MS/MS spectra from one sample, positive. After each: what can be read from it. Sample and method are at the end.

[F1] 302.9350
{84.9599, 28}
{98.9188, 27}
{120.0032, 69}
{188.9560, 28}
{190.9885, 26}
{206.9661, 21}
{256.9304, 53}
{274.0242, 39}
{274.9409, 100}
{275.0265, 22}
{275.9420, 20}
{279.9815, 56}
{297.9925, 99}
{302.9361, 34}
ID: Precursor loses CO to 274.9409, CH2O2 to 256.9304. No formula scored well. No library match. It comes off at 15 s.

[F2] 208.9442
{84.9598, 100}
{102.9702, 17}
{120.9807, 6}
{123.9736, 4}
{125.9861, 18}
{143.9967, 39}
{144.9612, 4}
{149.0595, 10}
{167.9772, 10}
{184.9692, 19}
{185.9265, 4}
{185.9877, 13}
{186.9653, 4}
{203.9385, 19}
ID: Likely inorganic or metal-containing ion. Confidence 0.80. It comes off at 59 s.

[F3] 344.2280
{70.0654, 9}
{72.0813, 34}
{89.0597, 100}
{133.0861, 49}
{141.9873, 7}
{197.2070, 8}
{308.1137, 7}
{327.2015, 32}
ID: Ion formula probably C14H34NO8+. Confidence 0.57. It comes off at 132 s.
Fragment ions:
- 327.2015 = C14H31O8+ loss of NH3
- 133.0861 = C6H13O3+
- 89.0597 = C4H9O2+

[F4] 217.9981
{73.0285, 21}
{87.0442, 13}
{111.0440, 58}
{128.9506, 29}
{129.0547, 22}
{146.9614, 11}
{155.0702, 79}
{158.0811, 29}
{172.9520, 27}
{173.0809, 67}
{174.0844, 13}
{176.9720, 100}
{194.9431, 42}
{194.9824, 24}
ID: Likely inorganic or metal-containing ion. Confidence 0.80. It comes off at 162 s.

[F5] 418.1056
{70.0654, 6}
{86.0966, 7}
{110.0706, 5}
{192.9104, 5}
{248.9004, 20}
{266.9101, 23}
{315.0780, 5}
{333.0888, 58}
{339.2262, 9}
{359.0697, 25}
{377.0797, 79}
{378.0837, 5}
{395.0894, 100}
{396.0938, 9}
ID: Low-mass fragments fit 86.0966 C5H12N+, 70.0654 C4H8N+. No formula scored well. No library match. It comes off at 172 s.

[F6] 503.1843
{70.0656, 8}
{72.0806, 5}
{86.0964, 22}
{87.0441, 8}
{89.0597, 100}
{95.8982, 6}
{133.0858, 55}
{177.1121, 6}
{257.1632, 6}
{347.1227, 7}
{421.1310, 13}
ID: Low-mass fragments fit 133.0858 C6H13O3+, 89.0597 C4H9O2+, 87.0441 C4H7O2+, 86.0964 C5H12N+, 70.0656 C4H8N+. Commonly read as 133.0858 (polyethylene glycol unit), 89.0597 (polyethylene glycol unit), 86.0964 (leucine or isoleucine immonium), though other structures fit. Ranked ion formulas (unconfirmed): C25H31N2O7S+, score 0.49. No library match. It comes off at 172 s.

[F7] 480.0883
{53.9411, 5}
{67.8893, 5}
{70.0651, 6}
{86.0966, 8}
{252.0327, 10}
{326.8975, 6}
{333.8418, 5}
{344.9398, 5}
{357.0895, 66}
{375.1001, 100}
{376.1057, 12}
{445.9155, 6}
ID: Low-mass fragments fit 86.0966 C5H12N+, 70.0651 C4H8N+. No formula scored well. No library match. It comes off at 192 s.

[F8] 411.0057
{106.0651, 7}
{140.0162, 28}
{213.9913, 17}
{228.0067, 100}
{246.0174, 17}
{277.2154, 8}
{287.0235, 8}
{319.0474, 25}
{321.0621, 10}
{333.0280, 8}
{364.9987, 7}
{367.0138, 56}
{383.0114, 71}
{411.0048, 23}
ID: Precursor loses CO to 383.0114. Low-mass fragments fit 106.0651 C7H8N+. Ranked ion formulas (unconfirmed): C16H12ClN2O7S+, score 0.08. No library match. It comes off at 218 s.

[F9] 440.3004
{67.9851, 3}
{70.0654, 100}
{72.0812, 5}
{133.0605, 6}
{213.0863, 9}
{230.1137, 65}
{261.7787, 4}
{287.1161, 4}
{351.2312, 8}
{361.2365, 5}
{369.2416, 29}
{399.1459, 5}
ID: Ion formula probably C24H42NO6+. Likely class: Steroids and steroid derivatives. A better scan would help confirm this. Confidence 0.85. It comes off at 223 s.
Fragment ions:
- 369.2416 = C24H33O3+ loss of H9NO3
- 361.2365 = C22H33O4+ loss of C2H9NO2
- 351.2312 = C24H31O2+ loss of H11NO4

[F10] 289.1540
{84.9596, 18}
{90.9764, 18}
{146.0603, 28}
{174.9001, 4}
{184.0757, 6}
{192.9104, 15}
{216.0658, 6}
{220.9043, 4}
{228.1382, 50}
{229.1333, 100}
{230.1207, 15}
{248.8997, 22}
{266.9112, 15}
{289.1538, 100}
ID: Precursor loses C2H4O2 to 229.1333. Ranked ion formulas (unconfirmed): C16H21N2O3+, score 0.31. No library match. It comes off at 226 s.

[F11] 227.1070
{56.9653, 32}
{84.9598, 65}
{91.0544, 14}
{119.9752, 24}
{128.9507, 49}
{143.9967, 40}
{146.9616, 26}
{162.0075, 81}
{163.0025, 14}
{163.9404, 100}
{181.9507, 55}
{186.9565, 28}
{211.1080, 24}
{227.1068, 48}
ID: Ion formula probably C15H15O2+. The call may need more than this one scan. Much of the strong signal is not assigned to this ion. It comes off at 246 s.

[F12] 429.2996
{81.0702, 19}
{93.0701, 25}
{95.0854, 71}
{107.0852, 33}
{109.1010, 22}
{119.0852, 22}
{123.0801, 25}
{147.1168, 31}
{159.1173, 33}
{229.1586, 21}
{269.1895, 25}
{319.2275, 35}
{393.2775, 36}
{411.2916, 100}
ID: Ion formula C27H41O4+; adduct and structure open. Confidence 0.98. It comes off at 257 s.
Fragment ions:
- 393.2775 = C27H37O2+ loss of 2 H2O
- 319.2275 = C20H31O3+ loss of C7H10O
- 269.1895 = C19H25O+ loss of C8H16O3
- 229.1586 = C16H21O+
- 159.1173 = C12H15+
- 147.1168 = C11H15+
- 123.0801 = C8H11O+
- 119.0852 = C9H11+
- 109.1010 = C8H13+
- 107.0852 = C8H11+
- 95.0854 = C7H11+
- 93.0701 = C7H9+
- 81.0702 = C6H9+

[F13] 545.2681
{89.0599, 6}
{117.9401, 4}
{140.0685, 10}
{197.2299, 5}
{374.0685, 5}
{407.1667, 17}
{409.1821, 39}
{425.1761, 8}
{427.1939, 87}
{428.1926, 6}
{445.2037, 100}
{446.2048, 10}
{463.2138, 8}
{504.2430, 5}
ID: Low-mass fragments fit 89.0599 C4H9O2+. Ranked ion formulas (unconfirmed): C23H42N2NaO11+, score 0.13. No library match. It comes off at 267 s.

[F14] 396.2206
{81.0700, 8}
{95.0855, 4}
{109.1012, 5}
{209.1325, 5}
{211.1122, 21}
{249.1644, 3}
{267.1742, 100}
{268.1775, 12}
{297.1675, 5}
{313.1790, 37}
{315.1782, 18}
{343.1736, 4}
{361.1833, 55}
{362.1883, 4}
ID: Likely formula C21H30O4S ([M+NH4]+, ion C21H34NO4S+). Confidence 0.88. It comes off at 294 s.
Fragment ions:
- 361.1833 = C21H29O3S+ loss of H2O + NH3
- 343.1736 = C21H27O2S+ loss of 2 H2O + NH3
- 315.1782 = C20H27OS+ loss of CH7NO3
- 313.1790 = C20H25O3+ loss of CH9NOS
- 297.1675 = C20H25S+ loss of CH9NO4
- 267.1742 = C19H23O+ loss of C2H11NO3S
- 211.1122 = C15H15O+ loss of C6H19NO3S
- 209.1325 = C16H17+ loss of C5H17NO4S
- 109.1012 = C8H13+
- 81.0700 = C6H9+

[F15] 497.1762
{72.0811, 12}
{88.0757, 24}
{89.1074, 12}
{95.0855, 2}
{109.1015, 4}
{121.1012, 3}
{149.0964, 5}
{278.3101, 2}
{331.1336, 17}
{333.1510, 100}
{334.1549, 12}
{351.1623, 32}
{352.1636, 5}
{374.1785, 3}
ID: Low-mass fragments fit 89.1074 C4H13N2+, 88.0757 C4H10NO+, 72.0811 C4H10N+. No formula scored well. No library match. It comes off at 295 s.

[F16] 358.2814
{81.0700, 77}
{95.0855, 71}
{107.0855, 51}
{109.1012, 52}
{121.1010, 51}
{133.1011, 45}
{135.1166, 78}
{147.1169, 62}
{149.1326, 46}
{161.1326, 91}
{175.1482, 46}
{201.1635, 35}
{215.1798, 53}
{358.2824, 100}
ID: Low-mass fragments fit 161.1326 C12H17+, 149.1326 C11H17+, 147.1169 C11H15+, 135.1166 C10H15+, 133.1011 C10H13+, 121.1010 C9H13+, 109.1012 C8H13+, 107.0855 C8H11+, 95.0855 C7H11+, 81.0700 C6H9+. No formula scored well. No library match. It comes off at 307 s.

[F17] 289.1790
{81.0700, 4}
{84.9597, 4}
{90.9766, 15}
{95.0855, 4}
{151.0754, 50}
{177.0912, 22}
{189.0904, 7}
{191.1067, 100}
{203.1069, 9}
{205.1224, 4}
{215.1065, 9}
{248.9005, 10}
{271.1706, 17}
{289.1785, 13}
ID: Likely formula C18H24O3 ([M+H]+, ion C18H25O3+). Confidence 0.78. It comes off at 314 s.
Fragment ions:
- 289.1785 = precursor
- 215.1065 = C14H15O2+ loss of C4H10O
- 205.1224 = C13H17O2+ loss of C5H8O
- 203.1069 = C13H15O2+ loss of C5H10O
- 191.1067 = C12H15O2+ loss of C6H10O
- 189.0904 = C12H13O2+ loss of C6H12O
- 177.0912 = C11H13O2+ loss of C7H12O
- 151.0754 = C9H11O2+ loss of C9H14O
- 95.0855 = C7H11+ loss of C11H14O3
- 81.0700 = C6H9+

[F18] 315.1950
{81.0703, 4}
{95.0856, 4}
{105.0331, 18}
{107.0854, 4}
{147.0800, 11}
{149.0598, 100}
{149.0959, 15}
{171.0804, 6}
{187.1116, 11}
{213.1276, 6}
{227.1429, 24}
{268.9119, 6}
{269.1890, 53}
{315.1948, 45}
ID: [M+H]+ of C20H26O3; a weak lead is CC(C)c1ccc2c(c1)C(=O)CC1C(C)(C(=O)O)CCCC21C or something close to it. Confidence 0.68. It comes off at 317 s.
Structure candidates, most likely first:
- CC(C)c1ccc2c(c1)C(=O)CC1C(C)(C(=O)O)CCCC21C as [M+H]+: 0.30
- CC(C)(O)c1ccc2c(c1)C(O)CC1C(C)(C(=O)O)CCCC21C as [M+H-H2O]+: 0.13
- 12-Oxograndiflorenic acid, C=C1CC23CCC4C(C)(C(=O)O)CCCC4(C)C2=CC(=O)C1C3 as [M+H]+: 0.07
- CC(C)(O)c1cc(O)c2c(c1)CCC1C(C)(C(=O)O)CCCC21C as [M+H-H2O]+: 0.06
- other: 0.44
Fragment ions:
- 315.1948 = precursor
- 269.1890 = C19H25O+ loss of CH2O2
- 227.1429 = C16H19O+ loss of C4H8O2
- 213.1276 = C15H17O+ loss of C5H10O2
- 187.1116 = C13H15O+ loss of C7H12O2
- 171.0804 = C12H11O+ loss of C8H16O2
- 149.0959 = C10H13O+ loss of C10H14O2
- 149.0598 = C9H9O2+ loss of C11H18O
- 147.0800 = C10H11O+ loss of C10H16O2
- 107.0854 = C8H11+
- 105.0331 = C7H5O+
- 95.0856 = C7H11+
- 81.0703 = C6H9+

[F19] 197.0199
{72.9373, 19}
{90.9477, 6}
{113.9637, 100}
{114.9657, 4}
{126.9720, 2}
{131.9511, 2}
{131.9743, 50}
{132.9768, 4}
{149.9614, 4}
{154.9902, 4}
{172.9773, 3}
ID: Likely inorganic or metal-containing ion. Confidence 0.80. It comes off at 336 s.

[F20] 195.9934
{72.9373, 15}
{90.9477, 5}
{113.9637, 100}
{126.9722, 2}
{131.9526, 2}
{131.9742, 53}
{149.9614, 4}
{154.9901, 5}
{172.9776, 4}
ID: Likely inorganic or metal-containing ion. Confidence 0.80. It comes off at 337 s.

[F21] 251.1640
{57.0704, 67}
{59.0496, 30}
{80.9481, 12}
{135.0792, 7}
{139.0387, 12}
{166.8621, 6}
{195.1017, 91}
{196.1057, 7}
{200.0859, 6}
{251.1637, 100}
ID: Tentatively 3,5-Di-Tert-Butyl-4-Hydroxybenzoic Acid, CC(C)(C)c1cc(C(=O)O)cc(C(C)(C)C)c1O (C15H22O3, [M+H]+). Likely class: Benzene and substituted derivatives. Confidence 0.69. It comes off at 337 s.
Structure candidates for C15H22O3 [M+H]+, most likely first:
- 3,5-Di-Tert-Butyl-4-Hydroxybenzoic Acid, CC(C)(C)c1cc(C(=O)O)cc(C(C)(C)C)c1O: 0.69
- other: 0.31
Fragment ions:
- 251.1637 = precursor
- 195.1017 = C11H15O3+ loss of C4H8
- 139.0387 = C7H7O3+ loss of C8H16
- 59.0496 = C3H7O+ loss of C12H16O2
- 57.0704 = C4H9+ loss of C11H14O3

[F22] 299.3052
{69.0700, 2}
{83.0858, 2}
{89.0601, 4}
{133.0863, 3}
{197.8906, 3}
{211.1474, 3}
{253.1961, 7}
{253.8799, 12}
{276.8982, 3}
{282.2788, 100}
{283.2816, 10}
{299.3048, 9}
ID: Precursor loses NH3 to 282.2788. Ranked ion formulas (unconfirmed): C18H39N2O+, score 0.88. If right, neutral C18H38N2O, [M+H]+. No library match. It comes off at 365 s.

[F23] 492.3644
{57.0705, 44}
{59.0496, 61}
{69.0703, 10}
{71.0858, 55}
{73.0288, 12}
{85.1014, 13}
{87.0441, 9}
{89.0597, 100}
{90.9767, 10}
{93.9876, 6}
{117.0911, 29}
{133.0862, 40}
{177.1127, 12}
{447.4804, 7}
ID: Low-mass fragments fit 133.0862 C6H13O3+, 117.0911 C6H13O2+, 89.0597 C4H9O2+, 87.0441 C4H7O2+, 85.1014 C6H13+, 73.0288 C3H5O2+, 71.0858 C5H11+, 69.0703 C5H9+, 59.0496 C3H7O+, 57.0705 C4H9+. Commonly read as 133.0862 (polyethylene glycol unit), 89.0597 (polyethylene glycol unit), though other structures fit. Ranked ion formulas (unconfirmed): C24H50N3O7+, score 0.16. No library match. It comes off at 411 s.

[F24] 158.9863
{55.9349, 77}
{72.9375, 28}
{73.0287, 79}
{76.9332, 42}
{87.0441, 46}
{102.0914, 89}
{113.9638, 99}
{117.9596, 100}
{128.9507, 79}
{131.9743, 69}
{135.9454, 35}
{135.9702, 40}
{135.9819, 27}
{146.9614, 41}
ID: Likely inorganic or metal-containing ion. Confidence 0.80. It comes off at 441 s.

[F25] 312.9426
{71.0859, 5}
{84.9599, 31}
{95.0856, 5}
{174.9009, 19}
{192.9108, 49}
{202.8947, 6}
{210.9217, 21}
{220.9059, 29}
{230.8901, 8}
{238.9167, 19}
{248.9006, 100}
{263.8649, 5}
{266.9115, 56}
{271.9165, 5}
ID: Likely inorganic or metal-containing ion. Confidence 0.80. It comes off at 451 s.

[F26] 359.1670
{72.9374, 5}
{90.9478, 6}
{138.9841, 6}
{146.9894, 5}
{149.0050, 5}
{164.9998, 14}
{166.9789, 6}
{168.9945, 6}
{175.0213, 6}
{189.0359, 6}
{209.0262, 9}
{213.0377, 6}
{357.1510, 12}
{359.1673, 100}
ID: Likely iron adduct ion: FeC17H35O2S+. Confidence 0.85. It comes off at 463 s.

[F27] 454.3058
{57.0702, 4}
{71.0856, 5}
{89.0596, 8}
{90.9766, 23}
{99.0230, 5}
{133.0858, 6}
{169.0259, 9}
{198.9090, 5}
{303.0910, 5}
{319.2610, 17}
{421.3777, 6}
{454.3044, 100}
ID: Low-mass fragments fit 133.0858 C6H13O3+, 89.0596 C4H9O2+, 71.0856 C5H11+, 57.0702 C4H9+. Commonly read as 133.0858 (polyethylene glycol unit), 89.0596 (polyethylene glycol unit), though other structures fit. No formula scored well. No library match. It comes off at 472 s.

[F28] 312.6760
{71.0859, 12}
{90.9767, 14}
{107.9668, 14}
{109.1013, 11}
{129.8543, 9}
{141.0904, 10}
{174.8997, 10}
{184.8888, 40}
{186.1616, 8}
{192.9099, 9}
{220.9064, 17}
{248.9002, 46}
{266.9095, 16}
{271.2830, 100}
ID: Likely inorganic or metal-containing ion. Confidence 0.65. It comes off at 491 s.

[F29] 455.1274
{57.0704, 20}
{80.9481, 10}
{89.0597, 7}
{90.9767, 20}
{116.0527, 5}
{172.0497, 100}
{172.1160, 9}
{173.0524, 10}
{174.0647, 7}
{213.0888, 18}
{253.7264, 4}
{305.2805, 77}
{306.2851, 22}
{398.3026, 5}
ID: Low-mass fragments fit 89.0597 C4H9O2+, 57.0704 C4H9+. No formula scored well. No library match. It comes off at 501 s.

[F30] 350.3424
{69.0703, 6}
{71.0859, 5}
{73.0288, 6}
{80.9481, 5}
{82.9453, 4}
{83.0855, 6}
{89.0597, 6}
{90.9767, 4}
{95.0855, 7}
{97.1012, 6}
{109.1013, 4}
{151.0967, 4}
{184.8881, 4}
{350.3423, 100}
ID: Ion formula probably C23H44NO+. A better scan would help confirm this. Confidence 0.80. It comes off at 523 s.
Fragment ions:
- 350.3423 = precursor
- 109.1013 = C8H13+
- 97.1012 = C7H13+
- 95.0855 = C7H11+
- 83.0855 = C6H11+
- 71.0859 = C5H11+
- 69.0703 = C5H9+

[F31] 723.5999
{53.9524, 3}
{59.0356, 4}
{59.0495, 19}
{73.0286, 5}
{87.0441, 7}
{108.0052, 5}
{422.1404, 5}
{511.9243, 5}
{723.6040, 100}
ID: Low-mass fragments fit 87.0441 C4H7O2+, 73.0286 C3H5O2+, 59.0495 C3H7O+. No formula scored well. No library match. It comes off at 528 s.

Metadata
Sample origin: Mus musculus
Mass spectrometer: Q Exactive
Preparation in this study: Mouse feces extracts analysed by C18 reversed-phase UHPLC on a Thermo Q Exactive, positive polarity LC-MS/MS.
Medium: high-fat diet
Material: feces
Genotype: wild type
Project: SEED - Fpr1
MassIVE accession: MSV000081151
